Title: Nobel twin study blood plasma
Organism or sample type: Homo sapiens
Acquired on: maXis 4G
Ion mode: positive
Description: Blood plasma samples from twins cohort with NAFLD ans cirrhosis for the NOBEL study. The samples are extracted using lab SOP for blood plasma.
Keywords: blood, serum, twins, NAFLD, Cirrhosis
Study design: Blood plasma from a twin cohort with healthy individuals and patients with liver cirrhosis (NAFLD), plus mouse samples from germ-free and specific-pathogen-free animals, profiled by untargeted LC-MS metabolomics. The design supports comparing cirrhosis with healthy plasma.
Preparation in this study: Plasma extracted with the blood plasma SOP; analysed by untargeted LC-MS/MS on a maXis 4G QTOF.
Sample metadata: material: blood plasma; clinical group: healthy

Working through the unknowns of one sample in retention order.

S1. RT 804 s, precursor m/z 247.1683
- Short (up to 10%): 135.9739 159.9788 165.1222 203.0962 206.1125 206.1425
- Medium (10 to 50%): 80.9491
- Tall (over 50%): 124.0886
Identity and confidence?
Composition C12H19N6+; not identified further. A better scan would help confirm this.

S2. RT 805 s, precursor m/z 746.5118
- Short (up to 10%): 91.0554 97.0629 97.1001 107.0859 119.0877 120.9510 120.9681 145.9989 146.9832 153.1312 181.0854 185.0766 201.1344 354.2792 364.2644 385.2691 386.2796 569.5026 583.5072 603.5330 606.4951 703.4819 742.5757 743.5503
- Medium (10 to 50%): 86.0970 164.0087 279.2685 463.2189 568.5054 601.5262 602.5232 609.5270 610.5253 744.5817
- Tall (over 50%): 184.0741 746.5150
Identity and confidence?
Tentative composition C43H73NO7P+. A better scan would help confirm this.

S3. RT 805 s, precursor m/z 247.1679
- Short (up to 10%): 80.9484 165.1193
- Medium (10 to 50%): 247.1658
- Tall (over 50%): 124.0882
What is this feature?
Composition C12H19N6+; not identified further. A better scan would help confirm this.

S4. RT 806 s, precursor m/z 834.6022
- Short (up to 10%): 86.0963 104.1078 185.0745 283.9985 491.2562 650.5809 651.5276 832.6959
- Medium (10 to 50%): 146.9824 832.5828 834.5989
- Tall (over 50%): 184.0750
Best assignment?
Likely formula C48H84NO8P ([M+H]+, ion C48H85NO8P+).

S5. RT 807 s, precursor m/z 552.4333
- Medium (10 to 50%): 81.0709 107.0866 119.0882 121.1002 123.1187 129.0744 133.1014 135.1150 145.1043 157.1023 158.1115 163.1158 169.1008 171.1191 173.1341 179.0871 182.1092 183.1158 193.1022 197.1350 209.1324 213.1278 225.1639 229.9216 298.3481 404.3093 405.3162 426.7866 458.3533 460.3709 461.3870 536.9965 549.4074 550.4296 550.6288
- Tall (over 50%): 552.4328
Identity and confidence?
By mass alone: 123.1187 C9H15+, 107.0866 C8H11+, 81.0709 C6H9+.

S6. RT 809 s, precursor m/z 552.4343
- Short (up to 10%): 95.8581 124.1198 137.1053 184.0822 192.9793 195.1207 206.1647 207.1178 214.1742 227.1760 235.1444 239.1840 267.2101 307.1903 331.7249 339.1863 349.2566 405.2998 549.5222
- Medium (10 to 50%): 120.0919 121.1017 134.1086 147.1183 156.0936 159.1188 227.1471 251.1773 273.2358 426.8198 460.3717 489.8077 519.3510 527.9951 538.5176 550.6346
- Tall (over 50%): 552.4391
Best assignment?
By mass alone: 159.1188 C12H15+, 147.1183 C11H15+, 121.1017 C9H13+.

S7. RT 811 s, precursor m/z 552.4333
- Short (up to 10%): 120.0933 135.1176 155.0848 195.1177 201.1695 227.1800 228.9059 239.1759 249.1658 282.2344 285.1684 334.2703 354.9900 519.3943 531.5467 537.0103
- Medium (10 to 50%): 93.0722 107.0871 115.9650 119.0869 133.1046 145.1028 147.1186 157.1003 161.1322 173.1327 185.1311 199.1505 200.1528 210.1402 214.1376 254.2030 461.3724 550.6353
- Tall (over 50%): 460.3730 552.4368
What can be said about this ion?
Neutral losses: C3H9NO2 to 461.3724. By mass alone: 147.1186 C11H15+, 145.1028 C11H13+, 119.0869 C9H11+.

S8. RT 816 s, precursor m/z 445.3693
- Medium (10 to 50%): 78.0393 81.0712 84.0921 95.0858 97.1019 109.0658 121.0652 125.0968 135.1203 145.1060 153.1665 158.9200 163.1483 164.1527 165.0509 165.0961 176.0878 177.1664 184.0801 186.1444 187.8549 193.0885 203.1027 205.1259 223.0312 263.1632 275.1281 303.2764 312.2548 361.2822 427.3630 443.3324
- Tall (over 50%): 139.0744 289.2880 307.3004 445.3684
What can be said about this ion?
Tentative composition C29H49O3+. A better scan would help confirm this.

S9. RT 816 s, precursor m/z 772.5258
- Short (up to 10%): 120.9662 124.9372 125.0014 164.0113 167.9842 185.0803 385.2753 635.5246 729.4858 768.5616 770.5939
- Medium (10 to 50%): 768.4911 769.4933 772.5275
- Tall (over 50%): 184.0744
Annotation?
Tentative composition C43H76NNaO7P+. Another ion of the same compound would help confirm this.

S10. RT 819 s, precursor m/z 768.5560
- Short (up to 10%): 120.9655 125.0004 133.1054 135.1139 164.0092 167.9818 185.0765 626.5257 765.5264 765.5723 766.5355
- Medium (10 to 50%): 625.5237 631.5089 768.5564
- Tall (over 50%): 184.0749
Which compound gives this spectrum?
Likely formula C43H78NO8P ([M+H]+, ion C43H79NO8P+).

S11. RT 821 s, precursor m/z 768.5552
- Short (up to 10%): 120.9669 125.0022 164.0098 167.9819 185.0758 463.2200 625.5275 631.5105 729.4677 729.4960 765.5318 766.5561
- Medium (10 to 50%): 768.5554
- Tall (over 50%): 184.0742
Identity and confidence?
Tentative composition C43H79NO8P+.

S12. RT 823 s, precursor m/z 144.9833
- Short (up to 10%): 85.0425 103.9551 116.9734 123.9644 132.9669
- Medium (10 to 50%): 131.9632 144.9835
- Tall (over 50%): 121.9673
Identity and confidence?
Reads as inorganic or metal-containing ion.

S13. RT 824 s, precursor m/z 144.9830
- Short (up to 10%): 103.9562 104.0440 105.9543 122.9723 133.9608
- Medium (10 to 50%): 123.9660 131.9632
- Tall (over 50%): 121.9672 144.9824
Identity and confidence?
Reads as inorganic or metal-containing ion.

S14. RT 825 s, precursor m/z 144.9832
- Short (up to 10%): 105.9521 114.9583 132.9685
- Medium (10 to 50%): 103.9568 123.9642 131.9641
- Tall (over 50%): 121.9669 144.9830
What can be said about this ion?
Reads as inorganic or metal-containing ion.

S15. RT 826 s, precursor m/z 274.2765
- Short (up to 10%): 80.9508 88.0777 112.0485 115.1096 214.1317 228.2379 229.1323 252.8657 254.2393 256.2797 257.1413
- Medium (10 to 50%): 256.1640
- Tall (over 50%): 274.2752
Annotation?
Tentative composition C16H36NO2+. A better scan would help confirm this.

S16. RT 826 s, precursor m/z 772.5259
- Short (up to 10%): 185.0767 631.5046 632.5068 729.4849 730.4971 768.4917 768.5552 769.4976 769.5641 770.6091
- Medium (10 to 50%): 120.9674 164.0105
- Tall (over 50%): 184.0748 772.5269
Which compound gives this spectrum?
Tentative composition C43H76NNaO7P+.
